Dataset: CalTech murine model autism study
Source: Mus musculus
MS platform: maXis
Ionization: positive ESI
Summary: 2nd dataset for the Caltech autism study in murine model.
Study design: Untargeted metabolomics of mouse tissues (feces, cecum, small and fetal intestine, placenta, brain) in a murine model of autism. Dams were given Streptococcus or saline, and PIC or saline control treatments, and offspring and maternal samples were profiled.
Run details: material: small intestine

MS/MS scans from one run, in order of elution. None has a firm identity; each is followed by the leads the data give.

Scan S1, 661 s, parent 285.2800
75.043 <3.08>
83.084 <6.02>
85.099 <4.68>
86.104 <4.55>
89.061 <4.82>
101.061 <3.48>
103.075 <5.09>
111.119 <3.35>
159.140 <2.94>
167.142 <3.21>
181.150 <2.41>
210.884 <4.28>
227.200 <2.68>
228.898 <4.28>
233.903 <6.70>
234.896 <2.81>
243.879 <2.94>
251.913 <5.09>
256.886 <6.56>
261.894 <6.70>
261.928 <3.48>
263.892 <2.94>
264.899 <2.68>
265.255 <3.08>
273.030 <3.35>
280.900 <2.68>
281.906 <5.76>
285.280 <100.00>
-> Ion formula probably C18H37O2+.

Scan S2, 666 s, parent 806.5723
125.001 <5.30> = C2H6O4P+
146.984 <2.53>
184.074 <100.00> = C5H15NO4P+
185.077 <9.16>
186.079 <2.02>
405.085 <2.08>
803.673 <3.34>
804.545 <2.59>
806.571 <28.47> = precursor
-> Ion C46H81NO8P+, likely [M+H]+ of C46H80NO8P; structure open. This scan alone may not settle the call. Confidence 0.82.

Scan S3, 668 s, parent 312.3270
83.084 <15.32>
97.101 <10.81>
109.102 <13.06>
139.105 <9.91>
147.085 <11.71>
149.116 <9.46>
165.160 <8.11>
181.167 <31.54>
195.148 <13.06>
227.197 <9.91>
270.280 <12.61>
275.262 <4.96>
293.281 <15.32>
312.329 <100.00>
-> Mass differences fit C3H6 to 270.280. Fragments with one fitting formula: 109.102 C8H13+.

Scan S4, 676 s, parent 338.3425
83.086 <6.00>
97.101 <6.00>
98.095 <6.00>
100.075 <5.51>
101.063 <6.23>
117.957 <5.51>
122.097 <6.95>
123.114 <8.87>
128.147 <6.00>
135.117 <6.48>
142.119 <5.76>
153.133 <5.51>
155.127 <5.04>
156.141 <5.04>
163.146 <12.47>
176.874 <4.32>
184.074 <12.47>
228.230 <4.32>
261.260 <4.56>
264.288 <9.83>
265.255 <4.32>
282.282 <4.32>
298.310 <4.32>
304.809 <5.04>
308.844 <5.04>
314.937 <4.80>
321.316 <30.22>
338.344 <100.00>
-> Mass differences fit NH3 to 321.316. Fragments with one fitting formula: 135.117 C10H15+, 122.097 C8H12N+, 97.101 C7H13+, 83.086 C6H11+.

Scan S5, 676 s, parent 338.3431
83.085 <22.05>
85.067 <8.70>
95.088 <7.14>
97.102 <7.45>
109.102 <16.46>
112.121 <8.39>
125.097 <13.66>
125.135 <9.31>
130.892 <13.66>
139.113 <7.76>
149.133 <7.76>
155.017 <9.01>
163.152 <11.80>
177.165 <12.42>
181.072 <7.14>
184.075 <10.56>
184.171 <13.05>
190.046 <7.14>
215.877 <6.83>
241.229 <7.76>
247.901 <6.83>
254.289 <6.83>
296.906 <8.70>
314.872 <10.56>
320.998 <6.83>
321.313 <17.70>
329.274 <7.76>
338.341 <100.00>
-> Fragments with one fitting formula: 139.113 C9H15O+, 125.097 C8H13O+, 109.102 C8H13+, 97.102 C7H13+.

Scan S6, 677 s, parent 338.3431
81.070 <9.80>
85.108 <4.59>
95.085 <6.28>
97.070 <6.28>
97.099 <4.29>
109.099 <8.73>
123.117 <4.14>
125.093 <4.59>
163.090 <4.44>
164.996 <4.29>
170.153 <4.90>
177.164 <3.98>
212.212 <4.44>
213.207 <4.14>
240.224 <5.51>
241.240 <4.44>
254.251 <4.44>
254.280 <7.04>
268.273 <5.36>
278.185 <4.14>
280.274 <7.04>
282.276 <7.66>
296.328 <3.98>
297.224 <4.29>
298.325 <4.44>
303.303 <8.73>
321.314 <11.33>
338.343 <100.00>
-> Ion formula probably C22H44NO+.

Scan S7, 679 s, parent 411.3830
109.070 <8.22>
109.101 <100.00> = C8H13+
110.104 <14.49>
127.112 <12.32> = C8H15O+
153.092 <5.31> = C9H13O2+
167.008 <5.55>
169.034 <7.49>
176.984 <4.35>
184.072 <7.73>
200.970 <3.86>
227.102 <8.45>
233.967 <7.49>
267.265 <8.45>
270.139 <5.80>
282.918 <4.35>
301.137 <6.76>
311.839 <4.35>
329.055 <7.97>
339.335 <4.59>
340.216 <8.94>
348.175 <3.86>
357.197 <4.35>
379.346 <4.35>
386.066 <6.28>
389.791 <6.76>
393.380 <17.15>
403.237 <6.52>
409.400 <7.24>
-> The ion is C26H51O3+. This scan alone may not settle the call. Confidence 0.98.

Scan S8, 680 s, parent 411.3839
81.072 <12.17>
109.101 <100.00> = C8H13+
110.105 <20.90>
127.088 <5.27>
127.113 <77.88> = C8H15O+
129.067 <4.46>
149.028 <7.10>
154.996 <4.87>
184.892 <4.46>
240.854 <3.85>
250.187 <3.24>
252.777 <3.04>
257.074 <4.26>
266.287 <3.45>
267.266 <13.59>
271.209 <4.67>
282.052 <3.65>
282.249 <8.11>
282.815 <5.88>
348.837 <2.64>
353.129 <3.04>
363.968 <2.84>
391.273 <5.48>
393.391 <15.01>
394.377 <3.85>
409.461 <3.24>
409.758 <4.46>
411.386 <16.43> = precursor
-> The ion is C26H51O3+. This scan alone may not settle the call. Confidence 0.95.

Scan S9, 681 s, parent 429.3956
81.068 <2.12>
109.077 <2.29>
109.102 <100.00> = C8H13+
110.075 <2.20>
110.106 <3.44>
127.111 <39.67>
142.122 <2.12>
169.158 <2.20>
181.029 <2.03>
183.034 <2.56>
200.131 <2.65>
245.144 <2.73>
255.280 <2.12>
267.268 <2.20>
326.795 <2.29>
363.858 <3.17>
364.204 <2.38>
368.707 <3.00>
381.772 <2.20>
389.799 <2.47>
393.371 <24.16>
411.386 <15.61> = C26H51O3+ (H2O lost)
412.392 <6.17>
413.405 <2.20>
427.264 <3.62>
427.315 <14.47>
-> Ion formula probably C26H53O4+. This scan alone may not settle the call. Confidence 0.82.

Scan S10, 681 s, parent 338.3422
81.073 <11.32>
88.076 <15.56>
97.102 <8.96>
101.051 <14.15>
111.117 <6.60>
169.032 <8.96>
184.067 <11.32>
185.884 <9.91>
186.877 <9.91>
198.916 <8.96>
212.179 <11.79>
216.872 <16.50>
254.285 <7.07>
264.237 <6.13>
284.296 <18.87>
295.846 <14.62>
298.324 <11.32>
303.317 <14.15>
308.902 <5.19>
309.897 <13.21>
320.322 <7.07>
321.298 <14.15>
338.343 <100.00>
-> Ion formula probably C22H44NO+.

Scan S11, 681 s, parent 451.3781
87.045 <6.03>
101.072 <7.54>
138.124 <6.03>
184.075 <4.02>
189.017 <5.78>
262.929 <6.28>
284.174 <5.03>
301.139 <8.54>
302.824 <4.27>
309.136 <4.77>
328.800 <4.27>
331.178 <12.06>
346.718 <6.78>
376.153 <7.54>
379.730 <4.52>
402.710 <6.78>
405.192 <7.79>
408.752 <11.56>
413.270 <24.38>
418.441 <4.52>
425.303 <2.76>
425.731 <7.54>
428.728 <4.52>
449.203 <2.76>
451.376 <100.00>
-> Ion formula probably C26H52NaO4+. Another ion of the same compound would help confirm this.

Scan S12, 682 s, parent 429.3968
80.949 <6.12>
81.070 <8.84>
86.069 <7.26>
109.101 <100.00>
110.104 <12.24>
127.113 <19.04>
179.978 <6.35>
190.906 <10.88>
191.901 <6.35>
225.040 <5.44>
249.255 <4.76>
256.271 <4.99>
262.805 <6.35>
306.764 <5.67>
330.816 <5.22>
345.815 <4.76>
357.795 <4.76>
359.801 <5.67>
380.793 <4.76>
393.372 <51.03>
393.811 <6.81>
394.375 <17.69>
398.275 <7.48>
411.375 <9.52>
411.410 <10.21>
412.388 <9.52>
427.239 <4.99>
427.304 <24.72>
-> Ion formula probably C26H53O4+. This scan alone may not settle the call.

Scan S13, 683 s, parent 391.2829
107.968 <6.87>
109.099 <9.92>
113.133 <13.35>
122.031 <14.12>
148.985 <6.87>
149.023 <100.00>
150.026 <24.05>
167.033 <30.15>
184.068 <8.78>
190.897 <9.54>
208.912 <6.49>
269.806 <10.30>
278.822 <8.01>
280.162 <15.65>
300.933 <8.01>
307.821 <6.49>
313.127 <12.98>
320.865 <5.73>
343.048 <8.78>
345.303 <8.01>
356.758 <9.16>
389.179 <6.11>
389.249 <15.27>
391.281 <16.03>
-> Ion formula probably C22H40NaO4+.

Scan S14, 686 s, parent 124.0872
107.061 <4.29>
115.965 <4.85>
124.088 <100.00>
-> Ion C6H10N3+, likely [M+H]+ of C6H9N3; structure open.

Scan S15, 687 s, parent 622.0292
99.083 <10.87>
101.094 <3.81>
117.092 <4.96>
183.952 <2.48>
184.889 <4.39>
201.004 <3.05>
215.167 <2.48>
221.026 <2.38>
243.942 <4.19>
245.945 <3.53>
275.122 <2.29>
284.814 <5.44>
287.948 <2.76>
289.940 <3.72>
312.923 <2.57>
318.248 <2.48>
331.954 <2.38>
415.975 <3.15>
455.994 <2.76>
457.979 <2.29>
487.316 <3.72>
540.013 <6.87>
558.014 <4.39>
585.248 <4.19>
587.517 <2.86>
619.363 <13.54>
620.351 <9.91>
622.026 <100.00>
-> Mass differences fit CH2O2 + H2O to 558.014. Fragments with one fitting formula: 117.092 C6H13O2+.

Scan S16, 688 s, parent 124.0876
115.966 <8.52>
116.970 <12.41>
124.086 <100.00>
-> Ion formula probably C6H10N3+.

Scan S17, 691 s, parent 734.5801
108.086 <4.70>
175.128 <5.55>
184.075 <22.13>
233.173 <6.79>
253.271 <2.93>
254.275 <2.78>
264.272 <17.74>
265.260 <7.71>
266.245 <2.70>
282.281 <32.84> = C18H36NO+
283.288 <2.93>
284.297 <2.78>
300.293 <7.94>
301.290 <4.93> = C22H37+
314.282 <2.70>
434.031 <2.78>
518.523 <5.71>
536.467 <2.85>
536.504 <8.71> = C34H66NO3+
537.511 <4.16>
554.520 <28.15>
555.512 <13.81>
572.527 <100.00> = C34H70NO5+
573.533 <27.98>
574.528 <3.62>
590.522 <2.70>
716.578 <2.93>
734.589 <9.02> = precursor
-> Ion C40H80NO10+, likely [M+H]+ of C40H79NO10; structure open. This scan alone may not settle the call. Confidence 0.84.

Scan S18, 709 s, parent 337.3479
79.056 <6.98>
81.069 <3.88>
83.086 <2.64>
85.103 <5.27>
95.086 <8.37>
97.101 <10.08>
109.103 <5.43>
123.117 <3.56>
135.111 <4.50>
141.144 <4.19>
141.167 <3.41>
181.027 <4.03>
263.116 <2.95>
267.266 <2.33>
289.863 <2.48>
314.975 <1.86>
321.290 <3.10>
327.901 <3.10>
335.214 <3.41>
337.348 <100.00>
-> Ion formula probably C23H45O+. This scan alone may not settle the call.

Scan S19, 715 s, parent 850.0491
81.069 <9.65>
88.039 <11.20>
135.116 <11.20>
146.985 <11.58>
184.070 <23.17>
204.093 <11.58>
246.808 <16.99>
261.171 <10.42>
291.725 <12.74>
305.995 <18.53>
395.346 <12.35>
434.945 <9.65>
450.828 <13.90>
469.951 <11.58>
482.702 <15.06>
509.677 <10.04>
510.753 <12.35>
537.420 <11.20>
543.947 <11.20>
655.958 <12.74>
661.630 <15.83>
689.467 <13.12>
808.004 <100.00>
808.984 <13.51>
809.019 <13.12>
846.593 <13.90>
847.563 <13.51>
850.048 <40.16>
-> Mass differences fit C3H6 to 808.004. Fragments with one fitting formula: 88.039 C3H6NO2+, 81.069 C6H9+.
